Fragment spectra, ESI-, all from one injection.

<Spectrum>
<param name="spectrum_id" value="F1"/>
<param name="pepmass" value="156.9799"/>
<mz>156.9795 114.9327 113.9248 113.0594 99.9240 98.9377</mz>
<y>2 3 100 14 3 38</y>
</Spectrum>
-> Reads as inorganic or metal-containing ion. Observed at 282 s. Energy setting: 21.5.

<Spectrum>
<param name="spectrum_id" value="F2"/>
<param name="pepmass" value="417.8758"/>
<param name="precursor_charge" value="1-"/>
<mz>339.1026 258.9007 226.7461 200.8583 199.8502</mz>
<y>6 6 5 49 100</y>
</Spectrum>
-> Reads as inorganic or metal-containing ion. Observed at 283 s. Energy setting: 21.5.

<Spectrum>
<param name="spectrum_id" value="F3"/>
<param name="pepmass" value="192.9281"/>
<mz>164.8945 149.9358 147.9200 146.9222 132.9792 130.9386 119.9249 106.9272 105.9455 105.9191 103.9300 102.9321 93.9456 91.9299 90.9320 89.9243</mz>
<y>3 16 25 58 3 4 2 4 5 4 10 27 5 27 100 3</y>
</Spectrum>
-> Reads as inorganic or metal-containing ion. Observed at 285 s. Energy setting: 21.5.

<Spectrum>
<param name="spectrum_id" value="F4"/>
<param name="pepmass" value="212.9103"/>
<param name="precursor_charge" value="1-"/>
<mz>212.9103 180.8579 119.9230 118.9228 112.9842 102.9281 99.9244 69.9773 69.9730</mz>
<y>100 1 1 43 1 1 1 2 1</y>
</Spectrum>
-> Reads as inorganic or metal-containing ion. Observed at 288 s. Energy setting: 21.5.

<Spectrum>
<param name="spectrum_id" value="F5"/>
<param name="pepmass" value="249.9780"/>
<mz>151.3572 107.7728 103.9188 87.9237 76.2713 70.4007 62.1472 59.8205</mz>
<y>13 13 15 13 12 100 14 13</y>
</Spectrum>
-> Reads as inorganic or metal-containing ion. A better scan would help confirm this. The spectrum may be mixed. Observed at 283 s. Energy setting: 21.5.

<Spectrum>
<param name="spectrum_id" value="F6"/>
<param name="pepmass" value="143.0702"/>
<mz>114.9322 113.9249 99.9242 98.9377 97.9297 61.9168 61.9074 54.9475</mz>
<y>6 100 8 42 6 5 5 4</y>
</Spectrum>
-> Reads as inorganic or metal-containing ion. The spectrum may be mixed. Observed at 286 s. Energy setting: 21.5.

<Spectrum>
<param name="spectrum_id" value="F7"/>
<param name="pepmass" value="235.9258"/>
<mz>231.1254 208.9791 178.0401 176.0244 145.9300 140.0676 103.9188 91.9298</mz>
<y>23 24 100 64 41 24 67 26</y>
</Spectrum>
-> Reads as inorganic or metal-containing ion. A better scan would help confirm this. Observed at 283 s. Energy setting: 21.5.

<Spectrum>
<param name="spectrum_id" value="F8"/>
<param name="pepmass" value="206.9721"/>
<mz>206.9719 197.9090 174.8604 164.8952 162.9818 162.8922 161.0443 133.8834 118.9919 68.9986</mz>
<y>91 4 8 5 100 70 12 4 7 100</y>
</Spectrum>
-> Reads as inorganic or metal-containing ion. The spectrum may be mixed. Observed at 285 s. Energy setting: 21.5.

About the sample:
Sample origin: Solanum lycopersicum
Acquired on: Thermo Q Exactive Plus Orbitrap
Extract: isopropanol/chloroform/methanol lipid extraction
Material: roots
Method: C30 reversed phase, negative mode
Strain: Moneymaker
Treatment: control (no waterlogging)
Sample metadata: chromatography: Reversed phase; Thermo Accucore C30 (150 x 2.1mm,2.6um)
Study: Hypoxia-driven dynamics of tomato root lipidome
